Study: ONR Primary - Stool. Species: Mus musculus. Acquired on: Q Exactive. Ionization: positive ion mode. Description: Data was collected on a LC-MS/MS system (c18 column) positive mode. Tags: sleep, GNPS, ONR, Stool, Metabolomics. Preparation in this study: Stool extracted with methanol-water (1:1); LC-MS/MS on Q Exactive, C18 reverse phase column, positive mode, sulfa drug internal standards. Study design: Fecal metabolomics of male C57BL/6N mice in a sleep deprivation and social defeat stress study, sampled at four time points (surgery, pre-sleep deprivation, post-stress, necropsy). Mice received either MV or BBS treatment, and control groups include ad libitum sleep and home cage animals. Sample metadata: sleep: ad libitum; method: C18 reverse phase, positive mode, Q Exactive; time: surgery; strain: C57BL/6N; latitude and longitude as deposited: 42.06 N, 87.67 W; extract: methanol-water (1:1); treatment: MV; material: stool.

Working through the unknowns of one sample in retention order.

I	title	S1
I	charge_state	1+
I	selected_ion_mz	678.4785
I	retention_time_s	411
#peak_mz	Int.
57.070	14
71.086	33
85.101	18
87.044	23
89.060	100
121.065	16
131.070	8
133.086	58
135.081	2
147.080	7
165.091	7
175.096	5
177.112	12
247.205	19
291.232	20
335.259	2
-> Fragments: 291.232 C19H31O2+, 247.205 C17H27O+, 133.086 C6H13O3+, 89.060 C4H9O2+, 87.044 C4H7O2+, 71.086 C5H11+. Tentatively CC(C)CCCCCCc1ccc(OCCOCCOCCOCCOCCOCCOCCOCCOCCOCCO)cc1 or a related isomer (C35H64O11, [M+NH4]+). Likely class: Phenol ethers.
Structure candidates for C35H64O11 [M+NH4]+, most likely first: CCCCCCCCCc1ccc(OCCOCCOCCOCCOCCOCCOCCOCCOCCOCCO)cc1: 29%; CCCCCCC(C)(C)c1ccc(OCCOCCOCCOCCOCCOCCOCCOCCOCCOCCO)cc1: 14%; CC(C)C(C)CC(C)(C)c1ccc(OCCOCCOCCOCCOCCOCCOCCOCCOCCOCCO)cc1: 6%; CC(C)CCCCCCc1ccc(OCCOCCOCCOCCOCCOCCOCCOCCOCCOCCO)cc1: 3%; none of these: 48%

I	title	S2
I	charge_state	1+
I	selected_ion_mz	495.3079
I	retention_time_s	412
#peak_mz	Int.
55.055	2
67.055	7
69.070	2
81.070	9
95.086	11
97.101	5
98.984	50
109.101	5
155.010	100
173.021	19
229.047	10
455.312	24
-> Fragments: 173.021 C3H10O6P+, 155.010 C3H8O5P+, 98.984 H4O4P+, 95.086 C7H11+. Likely formula C24H47O8P ([M+H]+, ion C24H48O8P+).

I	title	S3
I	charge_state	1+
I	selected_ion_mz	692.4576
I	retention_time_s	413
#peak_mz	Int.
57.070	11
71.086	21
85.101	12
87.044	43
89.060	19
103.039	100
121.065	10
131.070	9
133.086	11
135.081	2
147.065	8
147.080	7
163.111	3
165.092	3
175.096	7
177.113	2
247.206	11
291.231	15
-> Fragments: 291.231 C19H31O2+, 103.039 C4H7O3+, 89.060 C4H9O2+, 87.044 C4H7O2+, 85.101 C6H13+, 71.086 C5H11+. Tentatively CCCCCCCCCc1ccc(OCCOCCOCCOCCOCCOCCOCCOCCOCCOCC(=O)O)cc1 or a related isomer (C35H62O12, [M+NH4]+).
Structure candidates for C35H62O12 [M+NH4]+, most likely first: CCCCCCCCCc1ccc(OCCOCCOCCOCCOCCOCCOCCOCCOCCOCC(=O)O)cc1: 42%; CCC(C)CCC(CC)c1ccc(OCCOCCOCCOCCOCCOCCOCCOCCOCCOCC(=O)O)cc1: 6%; none of these: 52%

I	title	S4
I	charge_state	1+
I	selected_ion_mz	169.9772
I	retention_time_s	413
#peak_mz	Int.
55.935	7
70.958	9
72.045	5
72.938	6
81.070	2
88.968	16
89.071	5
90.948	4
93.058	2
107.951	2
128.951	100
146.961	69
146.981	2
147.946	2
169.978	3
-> Likely inorganic or metal-containing ion.

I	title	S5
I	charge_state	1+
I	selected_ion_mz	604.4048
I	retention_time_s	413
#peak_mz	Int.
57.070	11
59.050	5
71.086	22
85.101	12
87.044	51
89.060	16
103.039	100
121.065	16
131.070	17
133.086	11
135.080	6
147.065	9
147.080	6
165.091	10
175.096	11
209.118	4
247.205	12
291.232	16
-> Fragments: 103.039 C4H7O3+, 87.044 C4H7O2+, 71.086 C5H11+. Tentatively CCCCCCCCCc1ccc(OCCOCCOCCOCCOCCOCCOCCOCC(=O)O)cc1 or a related isomer (C31H54O10, [M+NH4]+). Likely class: Phenol ethers.
Structure candidates for C31H54O10 [M+NH4]+, most likely first: CCCCCCCCCc1ccc(OCCOCCOCCOCCOCCOCCOCCOCC(=O)O)cc1: 39%; CCC(C)CCC(CC)c1ccc(OCCOCCOCCOCCOCCOCCOCCOCC(=O)O)cc1: 5%; CCCCCCC(C)(C)c1ccc(OCCOCCOCCOCCOCCOCCOCCOCC(=O)O)cc1 (in silico): 3%; none of these: 53%

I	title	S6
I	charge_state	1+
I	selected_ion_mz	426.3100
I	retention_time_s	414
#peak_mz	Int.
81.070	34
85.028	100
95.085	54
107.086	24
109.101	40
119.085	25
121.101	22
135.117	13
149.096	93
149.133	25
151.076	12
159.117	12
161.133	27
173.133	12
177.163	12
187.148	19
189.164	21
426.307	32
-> Candidate ion formulas, none certain: C26H40N3O2+, score 0.14. Fragments with one fitting formula: 149.096 C10H13O+, 109.101 C8H13+, 95.085 C7H11+, 85.028 C4H5O2+, 81.070 C6H9+.

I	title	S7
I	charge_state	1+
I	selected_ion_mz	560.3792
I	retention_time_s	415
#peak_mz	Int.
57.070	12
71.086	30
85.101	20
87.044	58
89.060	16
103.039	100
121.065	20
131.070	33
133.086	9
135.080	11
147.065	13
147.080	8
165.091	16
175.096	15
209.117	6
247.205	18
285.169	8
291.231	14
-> Peaks explained: 131.070 C6H11O3+, 103.039 C4H7O3+, 87.044 C4H7O2+. Tentatively CCCCCCCCCc1ccc(OCCOCCOCCOCCOCCOCCOCC(=O)O)cc1 or a related isomer (C29H50O9, [M+NH4]+).
Structure candidates for C29H50O9 [M+NH4]+, most likely first: CCCCCCCCCc1ccc(OCCOCCOCCOCCOCCOCCOCC(=O)O)cc1: 36%; CCC(C)CCC(CC)c1ccc(OCCOCCOCCOCCOCCOCCOCC(=O)O)cc1: 8%; none of these: 56%

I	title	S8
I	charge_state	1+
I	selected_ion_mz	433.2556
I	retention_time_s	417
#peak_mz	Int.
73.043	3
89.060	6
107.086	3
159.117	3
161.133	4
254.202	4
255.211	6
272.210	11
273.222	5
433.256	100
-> Fragments with one fitting formula: 159.117 C12H15+, 89.060 C4H9O2+. Often a marker: 89.060 (polyethylene glycol unit); isomers are possible.

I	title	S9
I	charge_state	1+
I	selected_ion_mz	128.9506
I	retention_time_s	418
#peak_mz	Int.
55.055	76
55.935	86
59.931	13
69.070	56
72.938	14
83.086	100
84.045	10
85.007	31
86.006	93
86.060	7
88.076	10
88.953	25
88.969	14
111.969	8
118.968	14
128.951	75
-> Likely inorganic or metal-containing ion. This scan alone may not settle the call.

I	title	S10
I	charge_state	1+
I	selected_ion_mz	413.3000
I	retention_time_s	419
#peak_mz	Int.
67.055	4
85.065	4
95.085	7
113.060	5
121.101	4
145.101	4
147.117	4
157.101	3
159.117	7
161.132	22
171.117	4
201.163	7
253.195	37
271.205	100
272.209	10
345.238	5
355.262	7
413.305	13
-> Candidate ion formulas, none certain: C22H41N2O5+, score 0.64. Top candidate: [M+H]+ of C22H40N2O5. Under C22H41N2O5+: peaks explained: 271.205 C19H27O+, 253.195 C19H25+, 201.163 C15H21+, 161.132 C12H17+, 159.117 C12H15+, 95.085 C7H11+.

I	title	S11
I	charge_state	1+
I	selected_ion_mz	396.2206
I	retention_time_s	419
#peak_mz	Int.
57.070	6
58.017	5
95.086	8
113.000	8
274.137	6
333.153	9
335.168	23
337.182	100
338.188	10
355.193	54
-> Candidate ion formulas, none certain: C21H34NO4S+, score 0.24. Fragments with one fitting formula: 95.086 C7H11+, 57.070 C4H9+.

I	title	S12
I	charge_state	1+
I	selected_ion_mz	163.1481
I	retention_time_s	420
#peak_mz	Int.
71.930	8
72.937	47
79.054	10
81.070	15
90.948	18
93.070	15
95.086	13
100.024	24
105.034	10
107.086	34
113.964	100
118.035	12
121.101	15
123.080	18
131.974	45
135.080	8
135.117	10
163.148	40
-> The ion is C12H19+. This scan alone may not settle the call.

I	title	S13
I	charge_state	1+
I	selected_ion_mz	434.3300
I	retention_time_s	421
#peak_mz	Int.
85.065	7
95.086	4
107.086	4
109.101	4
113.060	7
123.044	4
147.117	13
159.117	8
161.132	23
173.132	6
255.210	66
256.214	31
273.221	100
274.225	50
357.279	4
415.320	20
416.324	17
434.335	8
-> Fragments with one fitting formula: 161.132 C12H17+, 159.117 C12H15+, 147.117 C11H15+, 113.060 C6H9O2+, 85.065 C5H9O+.

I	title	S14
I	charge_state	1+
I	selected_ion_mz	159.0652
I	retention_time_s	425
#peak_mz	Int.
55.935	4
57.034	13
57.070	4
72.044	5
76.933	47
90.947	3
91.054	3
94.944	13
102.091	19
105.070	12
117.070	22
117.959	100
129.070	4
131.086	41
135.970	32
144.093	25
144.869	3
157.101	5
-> Likely inorganic or metal-containing ion. This scan alone may not settle the call.

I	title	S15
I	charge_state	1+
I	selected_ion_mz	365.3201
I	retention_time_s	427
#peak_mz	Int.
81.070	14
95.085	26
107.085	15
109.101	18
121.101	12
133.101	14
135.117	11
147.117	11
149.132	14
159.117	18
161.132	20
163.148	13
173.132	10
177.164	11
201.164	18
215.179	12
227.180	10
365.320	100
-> Fragments: 161.132 C12H17+, 95.085 C7H11+. Ion formula probably C27H41+.

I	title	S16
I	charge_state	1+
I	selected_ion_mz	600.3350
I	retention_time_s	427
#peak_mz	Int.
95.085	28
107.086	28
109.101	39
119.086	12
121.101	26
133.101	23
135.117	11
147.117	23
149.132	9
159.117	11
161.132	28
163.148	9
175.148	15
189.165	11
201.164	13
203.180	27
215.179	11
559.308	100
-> Fragments with one fitting formula: 161.132 C12H17+, 121.101 C9H13+, 109.101 C8H13+, 107.086 C8H11+, 95.085 C7H11+.

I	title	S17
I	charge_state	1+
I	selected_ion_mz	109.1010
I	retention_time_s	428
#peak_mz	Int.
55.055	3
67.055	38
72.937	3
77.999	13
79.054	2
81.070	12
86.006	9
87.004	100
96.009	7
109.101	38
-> The ion is C8H13+. This scan alone may not settle the call. Much of the strong signal is not assigned to this ion.

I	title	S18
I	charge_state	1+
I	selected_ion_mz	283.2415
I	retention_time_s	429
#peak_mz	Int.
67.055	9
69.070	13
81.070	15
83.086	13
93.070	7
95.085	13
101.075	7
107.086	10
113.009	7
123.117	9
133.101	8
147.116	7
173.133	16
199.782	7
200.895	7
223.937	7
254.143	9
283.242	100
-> Main product ions: 173.133 C13H17+, 95.085 C7H11+, 81.070 C6H9+. Ion formula probably C21H31+.
Structure candidates for C21H30 [M+H]+, most likely first: C#CC1(C)CCC2C3CCC4=CCCCC4C3CCC21C: 8%; CC=C1C=C(C=C(C)C=CC2=C(C)CCCC2(C)C)CC1: 7%; none of these: 85%

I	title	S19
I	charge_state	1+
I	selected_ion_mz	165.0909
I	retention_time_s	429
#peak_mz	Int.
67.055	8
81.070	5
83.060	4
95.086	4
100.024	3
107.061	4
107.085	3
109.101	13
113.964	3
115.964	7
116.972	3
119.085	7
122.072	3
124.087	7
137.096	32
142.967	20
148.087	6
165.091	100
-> Peaks explained: 137.096 C9H13O+, 119.085 C9H11+, 109.101 C8H13+, 95.086 C7H11+, 81.070 C6H9+, 67.055 C5H7+. Tentatively Duroquinone, CC1=C(C)C(=O)C(C)=C(C)C1=O (C10H12O2, [M+H]+).
Structure candidates for C10H12O2 [M+H]+, most likely first: Duroquinone, CC1=C(C)C(=O)C(C)=C(C)C1=O: 61%; CC1=C2CCC(C)C=C2OC1=O: 4%; none of these: 35%

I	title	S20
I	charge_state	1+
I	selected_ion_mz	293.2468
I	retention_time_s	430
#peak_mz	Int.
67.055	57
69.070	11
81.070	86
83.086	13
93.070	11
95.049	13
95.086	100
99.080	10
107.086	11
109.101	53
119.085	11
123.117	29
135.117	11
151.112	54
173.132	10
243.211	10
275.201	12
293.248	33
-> Peaks explained: 95.086 C7H11+, 81.070 C6H9+, 67.055 C5H7+. Tentatively the lipid FA 18:3 methyl ester (C19H32O2, [M+H]+).

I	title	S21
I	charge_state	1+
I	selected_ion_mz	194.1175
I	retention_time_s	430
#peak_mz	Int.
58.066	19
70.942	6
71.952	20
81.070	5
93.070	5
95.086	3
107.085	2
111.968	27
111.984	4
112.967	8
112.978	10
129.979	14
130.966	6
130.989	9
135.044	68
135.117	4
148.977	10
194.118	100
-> Fragment formulas: 135.117 C10H15+, 135.044 C8H7O2+, 95.086 C7H11+, 93.070 C7H9+, 81.070 C6H9+, 58.066 C3H8N+. Tentatively (4-carboxyphenyl)methyl-trimethylazanium, C[N+](C)(C)Cc1ccc(C(=O)O)cc1 (C11H16NO2, [M]+).

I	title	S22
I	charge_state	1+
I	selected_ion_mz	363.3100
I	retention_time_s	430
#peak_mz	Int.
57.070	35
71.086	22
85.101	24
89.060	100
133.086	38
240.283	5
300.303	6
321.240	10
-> Fragments: 85.101 C6H13+, 71.086 C5H11+, 57.070 C4H9+. Likely 3,6,9,12-Tetraoxatetracosan-1-ol, CCCCCCCCCCCCOCCOCCOCCOCCO or a close isomer (C20H42O5, [M+H]+).
Structure candidates for C20H42O5 [M+H]+, most likely first: 3,6,9,12-Tetraoxatetracosan-1-ol, CCCCCCCCCCCCOCCOCCOCCOCCO: 90%; none of these: 10%

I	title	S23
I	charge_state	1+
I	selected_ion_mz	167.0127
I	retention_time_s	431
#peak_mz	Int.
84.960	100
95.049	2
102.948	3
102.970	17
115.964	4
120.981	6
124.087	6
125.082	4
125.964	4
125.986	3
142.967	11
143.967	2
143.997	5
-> Likely inorganic or metal-containing ion.

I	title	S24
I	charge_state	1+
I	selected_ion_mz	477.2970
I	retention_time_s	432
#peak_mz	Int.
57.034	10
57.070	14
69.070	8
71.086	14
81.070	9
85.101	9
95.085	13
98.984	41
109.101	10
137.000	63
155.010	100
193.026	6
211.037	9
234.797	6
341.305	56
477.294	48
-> Ion formula probably C24H46O7P+. Another ion of the same compound would help confirm this.

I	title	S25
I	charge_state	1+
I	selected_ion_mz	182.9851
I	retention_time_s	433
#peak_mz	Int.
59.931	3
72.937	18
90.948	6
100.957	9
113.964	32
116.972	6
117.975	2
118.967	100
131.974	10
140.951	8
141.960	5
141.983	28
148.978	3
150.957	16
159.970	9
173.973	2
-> Likely inorganic or metal-containing ion.
